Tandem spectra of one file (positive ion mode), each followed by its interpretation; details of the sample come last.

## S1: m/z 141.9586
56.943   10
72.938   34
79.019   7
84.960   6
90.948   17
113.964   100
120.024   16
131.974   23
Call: Likely inorganic or metal-containing ion. Confidence 0.80. Retention 2.4 min.

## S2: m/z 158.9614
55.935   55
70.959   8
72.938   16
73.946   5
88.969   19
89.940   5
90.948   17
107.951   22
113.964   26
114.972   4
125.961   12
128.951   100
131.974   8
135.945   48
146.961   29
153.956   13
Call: Likely inorganic or metal-containing ion. Confidence 0.80. Retention 2.4 min.

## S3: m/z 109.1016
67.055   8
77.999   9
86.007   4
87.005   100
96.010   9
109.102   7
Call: Composition C8H13+; not identified further. A better scan would help confirm this. Some main peaks are unassigned, so the spectrum may be mixed. Retention 2.4 min.

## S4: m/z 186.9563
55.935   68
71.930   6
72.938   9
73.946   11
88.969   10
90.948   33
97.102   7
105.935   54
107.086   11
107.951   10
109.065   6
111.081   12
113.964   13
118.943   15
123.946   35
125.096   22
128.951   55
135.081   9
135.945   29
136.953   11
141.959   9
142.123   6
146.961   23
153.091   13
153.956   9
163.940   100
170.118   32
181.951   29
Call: Likely inorganic or metal-containing ion. Confidence 0.80. Retention 2.5 min.

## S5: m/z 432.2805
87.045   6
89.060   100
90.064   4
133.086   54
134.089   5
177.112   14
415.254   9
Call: [M+NH4]+ of C18H38O10, probably Nonaethylene glycol, OCCOCCOCCOCCOCCOCCOCCOCCOCCO. Likely class: Organooxygen compounds. Confidence 0.87. Retention 2.5 min.
Ranked candidates for C18H38O10 [M+NH4]+: Nonaethylene glycol, OCCOCCOCCOCCOCCOCCOCCOCCOCCO: 0.87; other: 0.13
Annotated peaks: m/z 177.112 C8H17O4+ (*CCOCCOCCOCCO); m/z 133.086 C6H13O3+ (*CCOCCOCCO); m/z 89.060 C4H9O2+ (*CCOCCO); m/z 87.045 C4H7O2+

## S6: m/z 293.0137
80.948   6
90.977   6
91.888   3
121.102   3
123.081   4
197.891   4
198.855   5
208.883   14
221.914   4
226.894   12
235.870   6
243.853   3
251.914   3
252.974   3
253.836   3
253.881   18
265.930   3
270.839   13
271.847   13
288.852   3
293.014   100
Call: Composition C9H10N4NaO2S2+; not identified further. Another ion of the same compound would help confirm this. Retention 2.5 min.

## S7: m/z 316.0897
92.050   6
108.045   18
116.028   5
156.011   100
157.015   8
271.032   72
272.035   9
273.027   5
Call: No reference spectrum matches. No confident formula. Losses from the precursor: C2H7N to 271.032. Retention 2.5 min.

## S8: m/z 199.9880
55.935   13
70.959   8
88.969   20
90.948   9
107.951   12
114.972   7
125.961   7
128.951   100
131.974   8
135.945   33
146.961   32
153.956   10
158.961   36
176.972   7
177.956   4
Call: Likely inorganic or metal-containing ion. Confidence 0.80. Retention 2.5 min.

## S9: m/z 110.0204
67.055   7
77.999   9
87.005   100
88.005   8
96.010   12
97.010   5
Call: Reads as magnesium adduct ion (MgC2H4N3O+). A better scan would help confirm this. Confidence 0.89. Retention 2.5 min.

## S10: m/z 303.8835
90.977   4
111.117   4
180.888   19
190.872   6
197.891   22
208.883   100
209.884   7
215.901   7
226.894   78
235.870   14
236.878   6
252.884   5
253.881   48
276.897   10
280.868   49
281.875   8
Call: Likely inorganic or metal-containing ion. Confidence 0.80. Retention 2.5 min.

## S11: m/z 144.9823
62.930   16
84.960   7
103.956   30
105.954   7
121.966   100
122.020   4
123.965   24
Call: Likely inorganic or metal-containing ion. Confidence 0.80. Retention 2.6 min.

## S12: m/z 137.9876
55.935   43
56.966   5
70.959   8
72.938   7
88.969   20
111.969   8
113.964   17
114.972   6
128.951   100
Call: Likely inorganic or metal-containing ion. Confidence 0.80. Retention 2.6 min.

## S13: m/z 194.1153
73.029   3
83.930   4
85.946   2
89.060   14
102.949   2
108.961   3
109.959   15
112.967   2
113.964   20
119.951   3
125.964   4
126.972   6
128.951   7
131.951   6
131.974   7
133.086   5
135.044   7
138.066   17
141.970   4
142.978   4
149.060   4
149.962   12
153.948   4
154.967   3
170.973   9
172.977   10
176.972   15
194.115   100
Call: Likely inorganic or metal-containing ion. A better scan would help confirm this. Confidence 0.78. Retention 2.6 min.

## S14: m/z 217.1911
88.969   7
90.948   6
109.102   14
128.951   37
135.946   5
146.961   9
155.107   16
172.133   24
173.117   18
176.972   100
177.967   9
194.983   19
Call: Composition C11H25N2O2+; not identified further. Another ion of the same compound would help confirm this. Some main peaks are unassigned, so the spectrum may be mixed. Retention 2.6 min.

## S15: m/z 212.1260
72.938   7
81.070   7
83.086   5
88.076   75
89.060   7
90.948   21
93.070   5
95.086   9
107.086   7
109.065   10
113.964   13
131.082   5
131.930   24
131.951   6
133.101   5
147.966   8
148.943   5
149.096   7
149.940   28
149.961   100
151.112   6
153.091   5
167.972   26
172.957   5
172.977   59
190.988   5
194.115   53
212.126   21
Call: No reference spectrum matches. No confident formula. Losses from the precursor: H2O to 194.115. Retention 2.6 min.

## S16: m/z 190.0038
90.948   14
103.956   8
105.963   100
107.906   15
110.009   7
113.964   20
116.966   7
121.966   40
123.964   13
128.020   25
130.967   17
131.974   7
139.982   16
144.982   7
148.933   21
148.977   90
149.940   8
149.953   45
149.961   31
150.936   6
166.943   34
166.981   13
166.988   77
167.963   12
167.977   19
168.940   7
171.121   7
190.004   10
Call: Likely inorganic or metal-containing ion. Confidence 0.80. Retention 2.6 min.

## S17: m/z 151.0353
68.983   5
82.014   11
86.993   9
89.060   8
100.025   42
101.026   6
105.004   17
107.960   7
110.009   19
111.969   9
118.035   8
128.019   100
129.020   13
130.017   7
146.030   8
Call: Reads as magnesium adduct ion (MgC5H7N2O2+). Confidence 0.79. Retention 2.6 min.

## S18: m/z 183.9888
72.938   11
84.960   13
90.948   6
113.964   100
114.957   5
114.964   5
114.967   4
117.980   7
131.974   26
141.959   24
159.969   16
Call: Likely inorganic or metal-containing ion. Confidence 0.80. Retention 2.6 min.

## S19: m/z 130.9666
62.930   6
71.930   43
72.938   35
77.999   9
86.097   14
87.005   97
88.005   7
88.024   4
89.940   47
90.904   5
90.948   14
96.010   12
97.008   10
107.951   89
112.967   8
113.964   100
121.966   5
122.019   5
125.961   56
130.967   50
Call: Reads as iron adduct ion (FeC2H5NO2+). Confidence 0.97. Retention 2.6 min.

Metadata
Acquired on: Q Exactive
Study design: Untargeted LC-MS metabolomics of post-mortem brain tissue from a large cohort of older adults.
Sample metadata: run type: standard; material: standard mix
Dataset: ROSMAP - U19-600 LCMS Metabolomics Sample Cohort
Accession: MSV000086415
